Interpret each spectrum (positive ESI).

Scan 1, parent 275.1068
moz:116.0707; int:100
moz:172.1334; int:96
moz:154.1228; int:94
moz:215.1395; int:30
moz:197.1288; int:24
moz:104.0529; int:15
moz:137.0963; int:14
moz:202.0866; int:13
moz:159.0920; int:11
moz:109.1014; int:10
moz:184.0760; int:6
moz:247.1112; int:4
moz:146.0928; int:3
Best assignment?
Candidate ion formulas, none certain: C11H19N2O4S+ (86% of fragment height). Top candidate: [M+H]+ of C11H18N2O4S. If C11H19N2O4S+: assigned ions: 247.1112 C10H19N2O3S+, 215.1395 C10H19N2O3+, 197.1288 C10H17N2O2+, 172.1334 C9H18NO2+, 159.0920 C10H11N2+, 154.1228 C9H16NO+, 137.0963 C9H13O+, 116.0707 C5H10NO2+, 109.1014 C8H13+, 104.0529 C4H10NS+. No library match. Retention time: 132 s.

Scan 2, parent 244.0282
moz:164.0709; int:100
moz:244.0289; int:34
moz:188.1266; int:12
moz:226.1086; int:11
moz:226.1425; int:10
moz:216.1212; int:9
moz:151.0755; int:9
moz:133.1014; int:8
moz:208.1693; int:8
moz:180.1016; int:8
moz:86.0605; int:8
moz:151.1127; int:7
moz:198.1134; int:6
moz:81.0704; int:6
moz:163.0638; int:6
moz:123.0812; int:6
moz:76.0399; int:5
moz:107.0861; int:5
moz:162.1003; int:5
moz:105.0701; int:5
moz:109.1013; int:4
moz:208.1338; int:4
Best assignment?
Mass differences fit SO3 to 164.0709. By mass alone: 86.0605 C4H8NO+, 81.0704 C6H9+, 76.0399 C2H6NO2+. Candidate ion formulas, none certain: C9H10NO5S+ (33% of fragment height). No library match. Retention time: 133 s.

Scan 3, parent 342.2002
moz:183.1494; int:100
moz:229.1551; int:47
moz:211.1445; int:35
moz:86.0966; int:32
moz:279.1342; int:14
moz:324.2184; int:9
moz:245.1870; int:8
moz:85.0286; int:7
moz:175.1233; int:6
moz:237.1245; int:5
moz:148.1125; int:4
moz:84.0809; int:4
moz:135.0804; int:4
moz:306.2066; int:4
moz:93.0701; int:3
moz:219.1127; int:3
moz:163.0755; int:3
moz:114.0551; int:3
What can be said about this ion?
Tentative composition C11H28N5O7+. Possibly formed in the source. Retention time: 133 s.
Assigned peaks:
84.0809 C5H10N+
85.0286 C4H5O2+
86.0966 C5H12N+
183.1494 C10H19N2O+

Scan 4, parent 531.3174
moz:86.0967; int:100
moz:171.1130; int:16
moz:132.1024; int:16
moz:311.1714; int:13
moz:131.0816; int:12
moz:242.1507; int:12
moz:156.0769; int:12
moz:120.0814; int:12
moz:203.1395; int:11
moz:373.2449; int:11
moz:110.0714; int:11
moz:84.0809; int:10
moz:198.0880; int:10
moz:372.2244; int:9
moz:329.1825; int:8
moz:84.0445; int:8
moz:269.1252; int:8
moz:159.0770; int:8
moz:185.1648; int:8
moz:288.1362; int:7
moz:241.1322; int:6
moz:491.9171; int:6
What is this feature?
Tentative composition C28H43N4O6+. Retention time: 134 s.
Assigned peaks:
84.0445 C4H6NO+
84.0809 C5H10N+
86.0967 C5H12N+
110.0714 C5H8N3+
120.0814 C8H10N+
131.0816 C5H11N2O2+
132.1024 C6H14NO2+
156.0769 C6H10N3O2+
159.0770 C6H11N2O3+
171.1130 C8H15N2O2+
185.1648 C10H21N2O+
198.0880 C8H12N3O3+
203.1395 C9H19N2O3+
242.1507 C11H20N3O3+
269.1252 C11H17N4O4+
311.1714 C14H23N4O4+
329.1825 C14H25N4O5+
373.2449 C17H33N4O5+

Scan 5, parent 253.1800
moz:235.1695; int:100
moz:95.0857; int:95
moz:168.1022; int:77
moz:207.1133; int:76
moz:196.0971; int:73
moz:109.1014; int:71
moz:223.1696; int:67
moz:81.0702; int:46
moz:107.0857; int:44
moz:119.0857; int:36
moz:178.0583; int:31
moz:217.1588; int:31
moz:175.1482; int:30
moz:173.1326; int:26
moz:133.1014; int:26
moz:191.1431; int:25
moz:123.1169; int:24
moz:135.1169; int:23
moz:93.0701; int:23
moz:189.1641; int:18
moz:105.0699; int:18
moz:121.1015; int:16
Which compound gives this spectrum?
C15H25O3+; most likely C15H24O3 as [M+H]+. No structure assigned. Retention time: 134 s.
Assigned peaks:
81.0702 C6H9+
93.0701 C7H9+
95.0857 C7H11+
105.0699 C8H9+
107.0857 C8H11+
109.1014 C8H13+
119.0857 C9H11+
121.1015 C9H13+
123.1169 C9H15+
133.1014 C10H13+
135.1169 C10H15+
173.1326 C13H17+ (C2H8O3 lost)
175.1482 C13H19+ (C2H6O3 lost)
189.1641 C14H21+ (CH2O2 + H2O lost)
191.1431 C13H19O+ (C2H6O2 lost)
217.1588 C15H21O+ (2 H2O lost)
223.1696 C14H23O2+ (CH2O lost)
235.1695 C15H23O2+ (H2O lost)

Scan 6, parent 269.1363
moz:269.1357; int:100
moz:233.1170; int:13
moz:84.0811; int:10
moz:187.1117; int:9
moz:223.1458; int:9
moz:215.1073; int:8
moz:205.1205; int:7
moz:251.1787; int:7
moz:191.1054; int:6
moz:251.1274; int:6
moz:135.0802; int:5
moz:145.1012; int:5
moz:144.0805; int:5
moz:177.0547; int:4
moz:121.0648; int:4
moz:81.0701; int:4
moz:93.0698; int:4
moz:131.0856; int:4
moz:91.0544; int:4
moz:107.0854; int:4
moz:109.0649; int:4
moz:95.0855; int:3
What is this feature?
Mass differences fit CH2O2 + H2O to 205.1205. By mass alone: 145.1012 C11H13+, 144.0805 C10H10N+, 135.0802 C9H11O+, 131.0856 C10H11+, 107.0854 C8H11+, 95.0855 C7H11+, 93.0698 C7H9+, 91.0544 C7H7+, 84.0811 C5H10N+, 81.0701 C6H9+. Commonly read as 91.0544 (benzyl or tropylium), 84.0811 (lysine or pipecolate immonium), though other structures fit. No formula scored well. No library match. Retention time: 134 s.

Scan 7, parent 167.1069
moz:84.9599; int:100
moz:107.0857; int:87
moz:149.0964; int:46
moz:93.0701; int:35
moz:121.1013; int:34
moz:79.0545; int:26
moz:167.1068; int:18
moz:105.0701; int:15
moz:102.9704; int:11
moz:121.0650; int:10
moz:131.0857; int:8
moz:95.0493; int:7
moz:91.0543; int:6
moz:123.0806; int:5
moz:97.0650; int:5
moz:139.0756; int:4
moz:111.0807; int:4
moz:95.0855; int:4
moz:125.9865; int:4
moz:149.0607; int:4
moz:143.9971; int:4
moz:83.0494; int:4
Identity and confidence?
Ion formula C10H15O2+; adduct and structure open. Possibly formed in the source. Retention time: 135 s.
Assigned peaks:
79.0545 C6H7+ (C4H8O2 lost)
91.0543 C7H7+ (C3H8O2 lost)
93.0701 C7H9+ (C3H6O2 lost)
95.0493 C6H7O+ (C4H8O lost)
95.0855 C7H11+ (C3H4O2 lost)
97.0650 C6H9O+ (C4H6O lost)
105.0701 C8H9+ (C2H6O2 lost)
107.0857 C8H11+ (C2H4O2 lost)
111.0807 C7H11O+ (C3H4O lost)
121.0650 C8H9O+ (C2H6O lost)
121.1013 C9H13+ (CH2O2 lost)
123.0806 C8H11O+ (C2H4O lost)
131.0857 C10H11+ (2 H2O lost)
139.0756 C8H11O2+ (C2H4 lost)
149.0964 C10H13O+ (H2O lost)
167.1068 C10H15O2+ (precursor)

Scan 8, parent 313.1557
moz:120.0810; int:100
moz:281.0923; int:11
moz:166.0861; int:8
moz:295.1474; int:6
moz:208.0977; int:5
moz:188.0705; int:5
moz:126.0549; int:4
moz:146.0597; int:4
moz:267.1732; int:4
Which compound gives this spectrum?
Candidate ion formulas, none certain: C18H21N2O3+ (73% of fragment height). Top candidate: [M+H]+ of C18H20N2O3. If C18H21N2O3+: assigned ions: 208.0977 C11H14NO3+, 188.0705 C11H10NO2+, 166.0861 C9H12NO2+, 146.0597 C9H8NO+, 126.0549 C6H8NO2+, 120.0810 C8H10N+. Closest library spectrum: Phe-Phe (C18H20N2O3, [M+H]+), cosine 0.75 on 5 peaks; too weak to name it. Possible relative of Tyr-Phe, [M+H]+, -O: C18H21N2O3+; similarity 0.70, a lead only. Retention time: 138 s.

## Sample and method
Sample origin: Mus musculus
Acquired on: Q Exactive
Preparation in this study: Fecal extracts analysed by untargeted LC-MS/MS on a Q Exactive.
This injection: treatment: BSH active (BSH+); medium: normal chow diet; material: feces
Title: BSH diet mouse fecal QE
Tags: bile, bile salt hydrolase, diet, fecal
